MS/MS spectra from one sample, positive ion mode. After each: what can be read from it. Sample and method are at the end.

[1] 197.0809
strong (>30%): 95.0492 [C6H7O+ loss of C4H6O3] 100.0244 179.9806
medium (5-30%): 57.0339 [C3H5O+ loss of C7H8O3] 67.0548 [C5H7+ loss of C5H6O4] 73.0288 [C3H5O2+ loss of C7H8O2] 81.0336 [C5H5O+ loss of C5H8O3] 84.9601 85.0286 [C4H5O2+ loss of C6H8O2] 89.0598 [C4H9O2+ loss of C6H4O2] 90.0633 103.0390 [C4H7O3+ loss of C6H6O] 107.0860 [C8H11+ loss of C2H2O4] 116.0161 118.0352 123.0442 [C7H7O2+ loss of C3H6O2] 128.0190 135.9581 136.0760 137.0597 [C8H9O2+ loss of C2H4O2] 144.9673 152.0702 165.0206 179.1068 180.9380 192.9834 193.0020 197.0821 [precursor]
Result: C10H13O4+; most likely C10H12O4 as [M+H]+. No structure assigned. (p = 0.71). RT = 0.5 min

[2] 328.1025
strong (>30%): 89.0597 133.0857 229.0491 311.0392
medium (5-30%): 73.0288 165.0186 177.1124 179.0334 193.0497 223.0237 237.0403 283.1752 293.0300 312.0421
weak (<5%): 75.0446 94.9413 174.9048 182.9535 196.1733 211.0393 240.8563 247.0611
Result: By mass alone: 89.0597 C4H9O2+, 73.0288 C3H5O2+. Commonly read as 89.0597 (polyethylene glycol unit), though other structures fit. RT = 1.9 min

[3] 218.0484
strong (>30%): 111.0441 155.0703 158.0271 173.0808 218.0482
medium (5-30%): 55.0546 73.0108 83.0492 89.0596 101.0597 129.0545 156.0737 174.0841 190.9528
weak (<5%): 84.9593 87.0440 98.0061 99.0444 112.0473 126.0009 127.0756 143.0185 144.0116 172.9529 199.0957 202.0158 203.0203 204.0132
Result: Losses from the precursor: C2H4O2 to 158.0271. By mass alone: 89.0596 C4H9O2+, 55.0546 C4H7+. RT = 2.1 min

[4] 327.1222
strong (>30%): 126.0220 [C2H8NO3S+] 197.0592 [C5H13N2O4S+ from *NCCC(=O)NCCS(=O)(=O)O]
medium (5-30%): 89.0598 [C4H9O2+] 168.0327 [C4H10NO4S+ from *CC(=O)NCCS(=O)(=O)O] 180.0325 [C5H10NO4S+ from *CCC(=O)NCCS(=O)(=O)O] 309.1111 [C11H21N2O6S+ loss of H2O]
weak (<5%): 133.0856 [C6H13O3+ from *C(=O)C(O)C(C)(C)CO] 150.0222 184.0969 198.0619 207.0435 317.0202
Result: [M+H]+ of C11H22N2O7S, probably CC(C)(CO)C(O)C(=O)NCCC(=O)NCCS(=O)(=O)O. (p = 0.78). RT = 0.4 min.
Structure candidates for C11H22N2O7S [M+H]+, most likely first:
- CC(C)(CO)C(O)C(=O)NCCC(=O)NCCS(=O)(=O)O, p=78%
- not listed, p=22%

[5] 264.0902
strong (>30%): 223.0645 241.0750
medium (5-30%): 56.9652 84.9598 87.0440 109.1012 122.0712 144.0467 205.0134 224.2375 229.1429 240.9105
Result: By mass alone: 109.1012 C8H13+, 87.0440 C4H7O2+. RT = 2.4 min

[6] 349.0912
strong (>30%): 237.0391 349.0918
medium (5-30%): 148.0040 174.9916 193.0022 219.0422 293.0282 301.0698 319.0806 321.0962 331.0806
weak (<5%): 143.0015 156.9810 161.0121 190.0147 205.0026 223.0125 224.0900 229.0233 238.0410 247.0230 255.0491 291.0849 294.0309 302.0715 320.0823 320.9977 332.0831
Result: Tentative formulas, best first: C9H23N2O8P2+ 0.26; C11H18N4O7P+ 0.16. Losses from the precursor: H2O to 331.0806, CO to 321.0962, CH2O to 319.0806, C4H8 to 293.0282. RT = 0.4 min

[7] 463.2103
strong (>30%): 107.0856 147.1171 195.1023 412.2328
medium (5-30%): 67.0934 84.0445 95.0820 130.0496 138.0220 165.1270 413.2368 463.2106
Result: By mass alone: 147.1171 C11H15+, 130.0496 C5H8NO3+, 107.0856 C8H11+, 84.0445 C4H6NO+. RT = 2.0 min

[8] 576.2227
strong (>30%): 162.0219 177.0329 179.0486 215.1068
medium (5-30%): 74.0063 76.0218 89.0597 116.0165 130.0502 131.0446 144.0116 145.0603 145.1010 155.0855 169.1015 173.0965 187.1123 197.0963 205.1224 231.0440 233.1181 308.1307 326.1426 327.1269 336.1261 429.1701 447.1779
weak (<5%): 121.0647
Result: Losses from the precursor: C5H7NO3 to 447.1779. By mass alone: 169.1015 C13H13+, 155.0855 C12H11+, 145.1010 C11H13+, 145.0603 C5H9N2O3+, 130.0502 C5H8NO3+, 89.0597 C4H9O2+. RT = 2.2 min

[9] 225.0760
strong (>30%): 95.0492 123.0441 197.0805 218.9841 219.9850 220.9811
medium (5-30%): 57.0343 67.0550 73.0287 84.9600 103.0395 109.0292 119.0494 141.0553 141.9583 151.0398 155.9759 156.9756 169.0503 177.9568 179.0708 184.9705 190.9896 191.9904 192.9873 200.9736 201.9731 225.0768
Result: The ion is C11H13O5+. Some main peaks are unassigned, so the spectrum may be mixed. RT = 0.5 min

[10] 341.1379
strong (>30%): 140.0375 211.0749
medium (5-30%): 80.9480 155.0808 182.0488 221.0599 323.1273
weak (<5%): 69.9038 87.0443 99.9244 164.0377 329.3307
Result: Tentative formulas, best first: C12H25N2O7S+ 0.48. Losses from the precursor: H2O to 323.1273. RT = 1.4 min

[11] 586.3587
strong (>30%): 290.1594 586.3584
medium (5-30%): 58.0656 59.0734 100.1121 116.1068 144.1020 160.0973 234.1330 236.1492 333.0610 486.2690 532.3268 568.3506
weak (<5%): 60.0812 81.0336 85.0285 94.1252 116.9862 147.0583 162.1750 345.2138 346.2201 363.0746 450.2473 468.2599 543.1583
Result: Tentative formulas, best first: C30H52NO10+ 0.74. If right, neutral C30H51NO10, [M+H]+. Assuming C30H52NO10+: main product ions: 568.3506 C30H50NO9+, 532.3268 C30H46NO7+, 486.2690 C24H40NO9+, 468.2599 C24H38NO8+, 346.2201 C17H32NO6+, 290.1594 C13H24NO6+, 236.1492 C10H22NO5+, 234.1330 C10H20NO5+, 160.0973 C7H14NO3+, 144.1020 C7H14NO2+, 116.1068 C6H14NO+, 100.1121 C6H14N+, 85.0285 C4H5O2+, 81.0336 C5H5O+, 60.0812 C3H10N+, 58.0656 C3H8N+. Losses from the precursor: H2O to 568.3506, 3 H2O to 532.3268. RT = 2.6 min

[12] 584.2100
strong (>30%): 147.0584 [C5H11N2OS+] 231.0430 325.0995
medium (5-30%): 118.0324 [C4H8NOS+] 149.0743 [C5H13N2OS+] 155.8391 177.0329 348.3786
weak (<5%): 65.9265
Result: C21H38N5O10S2+; most likely C21H37N5O10S2 as [M+H]+. No structure assigned. Likely class: Carboxylic acids and derivatives. (p = 0.90). RT = 1.3 min.
Structure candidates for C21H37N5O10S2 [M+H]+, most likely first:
- CC(C)(CO)C(O)C(=O)NCCC(=O)NCCSSCC(NC(=O)CCC(N)C(=O)O)C(=O)NCC(=O)O (in silico), p=20%
- not listed, p=80%

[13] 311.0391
strong (>30%): 89.0601 163.0387 [C9H7O3+ loss of C4H4O6] 165.0187 [C8H5O4+ loss of C5H6O5] 179.0340 [C9H7O4+ loss of C4H4O5] 207.0286 [C10H7O5+ loss of C3H4O4] 235.0241 [C11H7O6+ loss of C2H4O3] 311.0392 [precursor]
medium (5-30%): 73.0288 [C3H5O2+] 100.0320 121.0288 [C7H5O2+ loss of C6H6O7] 151.0395 [C8H7O3+ loss of C5H4O6] 190.0273 [C10H6O4+•] 191.0342 [C10H7O4+ loss of C3H4O5] 193.0504 [C10H9O4+ loss of C3H2O5] 209.0091 [C9H5O6+ loss of C4H6O3] 211.0252 [C9H7O6+ loss of C4H4O3] 220.1333 221.0462
Result: Ion formula probably C13H11O9+. This scan alone may not settle the call. (p = 0.72). RT = 1.8 min

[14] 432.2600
strong (>30%): 71.0495 [C4H7O+] 99.0442 [C5H7O2+] 131.0703 [C6H11O3+]
medium (5-30%): 71.0859 [C5H11+] 81.0701 [C6H9+] 85.0287 [C4H5O2+] 89.0601 [C4H9O2+] 93.0703 [C7H9+] 99.0809 [C6H11O+] 101.0597 [C5H9O2+] 119.0499 [C8H7O+] 129.0548 [C6H9O3+] 136.0621 137.0603 [C8H9O2+] 149.0959 [C10H13O+] 155.0709 [C8H11O3+] 167.1071 [C10H15O2+] 183.0660 [C9H11O4+] 193.1223 [C12H17O2+]
weak (<5%): 62.9635 95.0496 [C6H7O+] 109.0654 [C7H9O+] 121.0654 [C8H9O+] 133.0472 163.0765 [C10H11O2+] 165.1278 [C11H17O+] 249.1492 361.2001 [C21H29O5+ loss of H9NO3]
Result: Ion formula probably C21H38NO8+. This scan alone may not settle the call. (p = 0.75). RT = 2.8 min

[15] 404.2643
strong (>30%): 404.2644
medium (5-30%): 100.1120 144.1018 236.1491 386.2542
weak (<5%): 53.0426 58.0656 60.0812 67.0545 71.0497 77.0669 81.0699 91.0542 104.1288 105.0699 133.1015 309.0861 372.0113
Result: Tentative formulas, best first: C20H38NO7+ 0.88. If right, neutral C20H37NO7, [M+H]+. Assuming C20H38NO7+: assigned ions: 386.2542 C20H36NO6+, 236.1491 C10H22NO5+, 144.1018 C7H14NO2+, 133.1015 C10H13+, 105.0699 C8H9+, 100.1120 C6H14N+, 91.0542 C7H7+, 81.0699 C6H9+, 71.0497 C4H7O+, 67.0545 C5H7+, 60.0812 C3H10N+, 58.0656 C3H8N+. Losses from the precursor: H2O to 386.2542. RT = 2.2 min

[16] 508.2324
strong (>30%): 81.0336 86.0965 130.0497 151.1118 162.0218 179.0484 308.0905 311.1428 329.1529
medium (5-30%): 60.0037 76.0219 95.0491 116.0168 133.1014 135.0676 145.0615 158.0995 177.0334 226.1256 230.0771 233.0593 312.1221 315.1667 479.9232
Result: Tentative formulas, best first: C24H39NNaO7S+ 0.08. By mass alone: 133.1014 C10H13+, 130.0497 C5H8NO3+, 86.0965 C5H12N+. Commonly read as 86.0965 (leucine or isoleucine immonium), though other structures fit. RT = 2.1 min

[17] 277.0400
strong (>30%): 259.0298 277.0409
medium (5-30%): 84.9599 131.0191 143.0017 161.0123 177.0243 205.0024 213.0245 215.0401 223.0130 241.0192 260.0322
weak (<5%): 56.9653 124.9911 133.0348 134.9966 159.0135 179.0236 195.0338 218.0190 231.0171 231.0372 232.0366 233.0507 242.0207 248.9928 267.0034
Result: Losses from the precursor: H2O to 259.0298, 2 H2O to 241.0192. RT = 0.4 min

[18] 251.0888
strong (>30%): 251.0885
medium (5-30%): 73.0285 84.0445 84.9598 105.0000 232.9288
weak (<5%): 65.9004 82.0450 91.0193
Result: Ion formula probably C11H16NaO5+. This ion alone may not settle the call. RT = 2.0 min

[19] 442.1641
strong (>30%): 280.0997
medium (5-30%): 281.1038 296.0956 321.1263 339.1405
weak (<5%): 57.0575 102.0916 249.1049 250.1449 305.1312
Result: Tentative formulas, best first: C19H28N3O7S+ 0.20. RT = 2.3 min

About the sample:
Source given for the study: environmental samples
Mass spectrometer: Q Exactive
Preparation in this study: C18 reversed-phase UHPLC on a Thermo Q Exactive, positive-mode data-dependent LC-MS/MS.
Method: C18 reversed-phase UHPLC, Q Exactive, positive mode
Dataset: EMP 500 Metabolomics
